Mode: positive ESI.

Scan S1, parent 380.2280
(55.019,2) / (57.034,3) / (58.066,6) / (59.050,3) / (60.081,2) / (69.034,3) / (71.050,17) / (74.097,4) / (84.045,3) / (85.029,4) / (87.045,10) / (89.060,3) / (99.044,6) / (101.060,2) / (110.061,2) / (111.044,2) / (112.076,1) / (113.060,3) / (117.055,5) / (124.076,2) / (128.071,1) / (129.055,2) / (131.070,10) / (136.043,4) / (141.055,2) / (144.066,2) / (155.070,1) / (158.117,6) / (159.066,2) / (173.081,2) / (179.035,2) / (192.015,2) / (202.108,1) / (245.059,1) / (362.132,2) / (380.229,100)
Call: Ion formula probably C17H34NO8+. Confidence 0.59. Elutes at 2.0 min.
Ranked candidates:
  COC(=O)CCOCCOCCOCCOCCNC(=O)OC(C)(C)C as [M+H]+, p=9%
  C#CCOCCOCCOCCOCCOCCOCCC(=O)OC as [M+NH4]+, p=4%
  none of these, p=87%
Peak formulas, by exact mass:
  55.019: C3H3O+
  57.034: C3H5O+
  58.066: C3H8N+
  59.050: C3H7O+
  60.081: C3H10N+
  69.034: C4H5O+
  71.050: C4H7O+
  74.097: C4H12N+
  84.045: C4H6NO+
  85.029: C4H5O2+
  87.045: C4H7O2+
  89.060: C4H9O2+
  99.044: C5H7O2+
  101.060: C5H9O2+
  110.061: C6H8NO+
  111.044: C6H7O2+
  112.076: C6H10NO+
  113.060: C6H9O2+
  117.055: C5H9O3+
  124.076: C7H10NO+
  128.071: C6H10NO2+
  129.055: C6H9O3+
  131.070: C6H11O3+
  141.055: C7H9O3+
  144.066: C6H10NO3+
  155.070: C8H11O3+
  158.117: C8H16NO2+
  159.066: C7H11O4+
  173.081: C8H13O4+
  179.035: C9H7O4+
  202.108: C9H16NO4+
  380.229: C17H34NO8+ precursor

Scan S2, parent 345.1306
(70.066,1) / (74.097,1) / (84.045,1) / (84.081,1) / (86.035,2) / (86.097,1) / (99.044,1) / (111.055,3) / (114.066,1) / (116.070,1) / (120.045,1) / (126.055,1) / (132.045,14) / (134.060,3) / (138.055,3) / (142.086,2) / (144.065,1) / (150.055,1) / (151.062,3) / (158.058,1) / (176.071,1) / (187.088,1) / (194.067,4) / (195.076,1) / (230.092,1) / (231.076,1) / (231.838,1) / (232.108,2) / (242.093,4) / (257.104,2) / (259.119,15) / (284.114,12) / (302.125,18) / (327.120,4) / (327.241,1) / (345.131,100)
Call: Ion formula probably C15H17N6O4+. Confidence 0.51. Elutes at 2.0 min.
Peak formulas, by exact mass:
  70.066: C4H8N+
  84.045: C4H6NO+
  84.081: C5H10N+
  86.097: C5H12N+
  99.044: C5H7O2+
  111.055: C5H7N2O+
  114.066: C4H8N3O+
  116.070: C5H10NO2+
  120.045: C7H6NO+
  126.055: C6H8NO2+
  132.045: C8H6NO+
  134.060: C8H8NO+
  138.055: C7H8NO2+
  142.086: C7H12NO2+
  144.065: C6H10NO3+
  150.055: C8H8NO2+
  151.062: C6H7N4O+
  176.071: C10H10NO2+
  194.067: C7H8N5O2+
  230.092: C12H12N3O2+
  232.108: C12H14N3O2+
  242.093: C13H12N3O2+
  257.104: C13H13N4O2+
  259.119: C13H15N4O2+
  284.114: C14H14N5O2+
  302.125: C14H16N5O3+
  327.120: C15H15N6O3+
  345.131: C15H17N6O4+ precursor

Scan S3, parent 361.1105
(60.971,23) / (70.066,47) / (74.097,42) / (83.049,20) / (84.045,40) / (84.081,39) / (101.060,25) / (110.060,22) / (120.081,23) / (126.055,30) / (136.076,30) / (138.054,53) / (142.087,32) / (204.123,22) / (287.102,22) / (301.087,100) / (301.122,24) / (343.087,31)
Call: Low-mass fragments fit 142.087 C7H12NO2+, 136.076 C8H10NO+, 120.081 C8H10N+, 110.060 C6H8NO+, 101.060 C5H9O2+, 84.081 C5H10N+, 84.045 C4H6NO+, 83.049 C5H7O+, 74.097 C4H12N+, 70.066 C4H8N+. No confident formula. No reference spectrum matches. Elutes at 2.0 min.

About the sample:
Source given for the study: environmental samples
MS platform: Q Exactive HF
Preparation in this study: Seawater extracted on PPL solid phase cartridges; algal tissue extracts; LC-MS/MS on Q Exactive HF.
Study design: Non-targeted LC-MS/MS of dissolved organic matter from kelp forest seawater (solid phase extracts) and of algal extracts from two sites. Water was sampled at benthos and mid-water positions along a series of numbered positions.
This injection: setting: kelp forest site 1; extract: PPL solid phase extraction; water position: Benthos; material: seawater dissolved organic matter
Project: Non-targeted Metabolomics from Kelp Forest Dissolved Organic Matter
